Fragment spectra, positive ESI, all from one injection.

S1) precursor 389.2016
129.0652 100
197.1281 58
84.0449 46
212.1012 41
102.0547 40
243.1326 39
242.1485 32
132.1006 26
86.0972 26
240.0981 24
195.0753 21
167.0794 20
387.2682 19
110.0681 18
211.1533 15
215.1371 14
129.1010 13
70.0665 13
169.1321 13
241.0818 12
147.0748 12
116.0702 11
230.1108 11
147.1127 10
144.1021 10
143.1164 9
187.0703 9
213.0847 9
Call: [M+H]+ of C16H28N4O7; a weak lead is Glu-Gln-Leu, CC(C)CC(NC(=O)C(CCC(N)=O)NC(=O)C(N)CCC(=O)O)C(=O)O or something close to it. Elutes at 3.2 min.
Possible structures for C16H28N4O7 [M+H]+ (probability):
- Glu-Gln-Leu, CC(C)CC(NC(=O)C(CCC(N)=O)NC(=O)C(N)CCC(=O)O)C(=O)O, p=18%
- Gln-Glu-Ile, CCC(C)C(NC(=O)C(CCC(=O)O)NC(=O)C(N)CCC(N)=O)C(=O)O, p=6%
- Gln-Glu-Leu, CC(C)CC(NC(=O)C(CCC(=O)O)NC(=O)C(N)CCC(N)=O)C(=O)O, p=5%
- Glu-Gln-Ile, CCC(C)C(NC(=O)C(CCC(N)=O)NC(=O)C(N)CCC(=O)O)C(=O)O, p=4%
- something else, p=67%
Assigned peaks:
- 84.0449 C4H6NO+
- 86.0972 C5H12N+
- 102.0547 C4H8NO2+
- 116.0702 C5H10NO2+
- 129.0652 C5H9N2O2+
- 129.1010 C6H13N2O+
- 132.1006 C6H14NO2+
- 143.1164 C7H15N2O+
- 144.1021 C7H14NO2+
- 147.0748 C5H11N2O3+
- 147.1127 C6H15N2O2+
- 167.0794 C8H11N2O2+
- 169.1321 C9H17N2O+
- 187.0703 C7H11N2O4+
- 195.0753 C9H11N2O3+
- 197.1281 C10H17N2O2+
- 211.1533 C10H19N4O+
- 212.1012 C9H14N3O3+
- 213.0847 C9H13N2O4+
- 215.1371 C10H19N2O3+
- 230.1108 C9H16N3O4+
- 241.0818 C10H13N2O5+
- 242.1485 C11H20N3O3+
- 243.1326 C11H19N2O4+

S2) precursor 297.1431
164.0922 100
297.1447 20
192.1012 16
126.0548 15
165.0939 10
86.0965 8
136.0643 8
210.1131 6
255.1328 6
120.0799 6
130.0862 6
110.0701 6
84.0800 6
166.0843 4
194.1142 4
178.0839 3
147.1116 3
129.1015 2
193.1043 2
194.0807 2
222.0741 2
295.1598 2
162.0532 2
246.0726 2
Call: C14H21N2O5+; most likely C14H20N2O5 as [M+H]+. No structure assigned. Likely class: Carboxylic acids and derivatives. This scan alone may not settle the call. Elutes at 3.2 min.
Possible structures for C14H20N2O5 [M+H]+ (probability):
- CC(=O)NC(CCCCn1cc(O)c(=O)cc1C)C(=O)O (in silico), p=6%
- CC(=O)NC(CCCCn1ccc(=O)c(O)c1C)C(=O)O (in silico), p=4%
- CC(=O)NC(CCCCNCC(=O)c1ccco1)C(=O)O (in silico), p=3%
- something else, p=87%
Assigned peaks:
- 84.0800 C5H10N+
- 86.0965 C5H12N+
- 120.0799 C8H10N+
- 126.0548 C6H8NO2+
- 130.0862 C6H12NO2+
- 164.0922 C6H14NO4+
- 166.0843 C9H12NO2+
- 192.1012 C11H14NO2+
- 210.1131 C11H16NO3+ loss of C3H5NO2
- 255.1328 C12H19N2O4+ loss of C2H2O
- 297.1447 precursor

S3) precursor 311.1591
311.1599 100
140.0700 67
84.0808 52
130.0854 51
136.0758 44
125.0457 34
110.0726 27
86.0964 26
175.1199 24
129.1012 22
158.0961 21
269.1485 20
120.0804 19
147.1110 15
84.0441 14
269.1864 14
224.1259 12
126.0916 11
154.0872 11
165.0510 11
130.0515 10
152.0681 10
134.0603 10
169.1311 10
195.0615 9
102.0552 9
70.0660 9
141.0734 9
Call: C15H23N2O5+; most likely C15H22N2O5 as [M+H]+. No structure assigned. Likely class: Carboxylic acids and derivatives. This scan alone may not settle the call. Elutes at 3.3 min.
Assigned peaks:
- 70.0660 C4H8N+
- 84.0441 C4H6NO+
- 84.0808 C5H10N+
- 86.0964 C5H12N+
- 102.0552 C4H8NO2+
- 120.0804 C8H10N+
- 126.0916 C7H12NO+
- 129.1012 C6H13N2O+
- 130.0854 C6H12NO2+
- 134.0603 C8H8NO+
- 136.0758 C8H10NO+
- 140.0700 C7H10NO2+
- 147.1110 C6H15N2O2+
- 158.0961 C11H12N+
- 165.0510 C4H9N2O5+
- 224.1259 C12H18NO3+ loss of C3H5NO2
- 269.1485 C13H21N2O4+ loss of C2H2O
- 311.1599 precursor

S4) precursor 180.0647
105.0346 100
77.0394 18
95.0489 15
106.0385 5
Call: The ion is C9H10NO3+. This scan alone may not settle the call. Elutes at 3.3 min.

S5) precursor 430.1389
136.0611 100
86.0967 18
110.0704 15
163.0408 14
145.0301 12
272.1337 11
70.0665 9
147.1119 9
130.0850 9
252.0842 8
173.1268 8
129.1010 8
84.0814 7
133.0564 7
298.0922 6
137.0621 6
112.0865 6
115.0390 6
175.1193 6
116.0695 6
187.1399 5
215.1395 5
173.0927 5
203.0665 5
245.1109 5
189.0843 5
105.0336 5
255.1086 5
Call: By mass alone: 116.0695 C5H10NO2+, 115.0390 C5H7O3+, 86.0967 C5H12N+, 84.0814 C5H10N+. Possible markers: 86.0967 (leucine or isoleucine immonium). Elutes at 3.4 min.

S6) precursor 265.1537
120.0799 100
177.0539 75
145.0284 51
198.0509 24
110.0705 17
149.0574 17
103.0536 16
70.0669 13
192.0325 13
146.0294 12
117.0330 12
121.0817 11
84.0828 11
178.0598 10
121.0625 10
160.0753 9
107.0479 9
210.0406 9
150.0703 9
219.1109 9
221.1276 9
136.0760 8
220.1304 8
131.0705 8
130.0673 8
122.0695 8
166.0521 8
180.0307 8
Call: C14H21N2O3+; most likely C14H20N2O3 as [M+H]+. No structure assigned. Elutes at 3.4 min.
Possible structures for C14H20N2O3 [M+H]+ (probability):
- Feruloylputrescine, COc1cc(C=CC(=O)NCCCCN)ccc1O, p=21%
- COc1ccc(C=CC(=O)NCCCCN)cc1O, p=6%
- something else, p=73%
Assigned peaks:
- 103.0536 C8H7+
- 107.0479 C7H7O+
- 117.0330 C8H5O+
- 120.0799 C8H10N+
- 131.0705 C6H11O3+
- 136.0760 C8H10NO+
- 145.0284 C9H5O2+
- 160.0753 C10H10NO+
- 177.0539 C10H9O3+ loss of C4H12N2
- 219.1109 C12H15N2O2+ loss of C2H6O
- 221.1276 C12H17N2O2+ loss of C2H4O

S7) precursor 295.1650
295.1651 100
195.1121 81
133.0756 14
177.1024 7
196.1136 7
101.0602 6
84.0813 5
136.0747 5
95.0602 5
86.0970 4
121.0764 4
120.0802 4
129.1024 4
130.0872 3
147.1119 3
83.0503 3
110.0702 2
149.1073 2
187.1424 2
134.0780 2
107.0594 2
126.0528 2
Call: Tentative composition C15H23N2O4+. Elutes at 3.5 min.
Assigned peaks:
- 84.0813 C5H10N+
- 86.0970 C5H12N+
- 95.0602 C5H7N2+
- 101.0602 C5H9O2+
- 120.0802 C8H10N+
- 121.0764 C7H9N2+
- 129.1024 C6H13N2O+
- 133.0756 C8H9N2+
- 136.0747 C8H10NO+
- 177.1024 C10H13N2O+
- 195.1121 C10H15N2O2+
- 295.1651 precursor

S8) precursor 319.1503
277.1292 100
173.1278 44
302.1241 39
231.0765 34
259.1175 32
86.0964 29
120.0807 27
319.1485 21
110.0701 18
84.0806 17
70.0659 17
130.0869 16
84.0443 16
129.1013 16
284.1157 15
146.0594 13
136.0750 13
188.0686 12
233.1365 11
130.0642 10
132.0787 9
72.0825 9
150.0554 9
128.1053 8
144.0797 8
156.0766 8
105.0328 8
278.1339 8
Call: Tentative composition C14H19N6O3+. This scan alone may not settle the call. Elutes at 3.5 min.
Assigned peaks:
- 70.0659 C4H8N+
- 84.0443 C4H6NO+
- 84.0806 C5H10N+
- 86.0964 C5H12N+
- 105.0328 C7H5O+
- 110.0701 C5H8N3+
- 120.0807 C8H10N+
- 129.1013 C6H13N2O+
- 130.0642 C9H8N+
- 130.0869 C6H12NO2+
- 136.0750 C8H10NO+
- 144.0797 C10H10N+
- 146.0594 C9H8NO+
- 150.0554 C8H8NO2+
- 156.0766 C6H10N3O2+
- 231.0765 C12H11N2O3+ loss of C2H8N4
- 259.1175 C13H15N4O2+ loss of CH4N2O
- 277.1292 C13H17N4O3+ loss of CH2N2
- 302.1241 C14H16N5O3+ loss of NH3
- 319.1485 precursor

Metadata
Organism or sample type: Mus musculus
Instrument: maXis
Preparation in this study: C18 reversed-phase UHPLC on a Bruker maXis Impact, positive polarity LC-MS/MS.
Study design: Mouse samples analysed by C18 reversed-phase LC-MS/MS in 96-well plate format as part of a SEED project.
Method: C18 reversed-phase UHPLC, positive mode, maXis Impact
Project: SEED - select analysis files
Accession: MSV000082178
